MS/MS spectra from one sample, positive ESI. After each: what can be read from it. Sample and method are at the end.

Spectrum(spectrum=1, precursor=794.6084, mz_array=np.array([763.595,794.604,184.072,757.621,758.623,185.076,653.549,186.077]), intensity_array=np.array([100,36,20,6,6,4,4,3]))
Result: Ion formula probably C46H85NO7P+. Retention 6.6 min.

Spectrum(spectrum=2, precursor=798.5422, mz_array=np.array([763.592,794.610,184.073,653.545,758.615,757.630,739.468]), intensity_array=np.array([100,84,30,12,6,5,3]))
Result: Ion formula probably C45H78NNaO7P+. Another ion of the same compound would help confirm this. Some main peaks are unassigned, so the spectrum may be mixed. Retention 6.6 min.

Spectrum(spectrum=3, precursor=777.5796, mz_array=np.array([636.544,700.530,337.275,635.541,364.262,559.509,551.504,692.525]), intensity_array=np.array([100,30,13,7,6,4,4,2]), annotation=["","","C21H37O3+","","","C37H67O3+","",""])
Result: Ion formula probably C46H82O7P+. Another ion of the same compound would help confirm this. Retention 6.7 min.

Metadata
Sample: method: QTOF positive mode; run type: pooled QC
Title: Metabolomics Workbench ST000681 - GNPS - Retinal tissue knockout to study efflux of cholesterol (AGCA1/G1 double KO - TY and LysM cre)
Keywords: Metabolomics Workbench, ST000681, MS analysis
Repository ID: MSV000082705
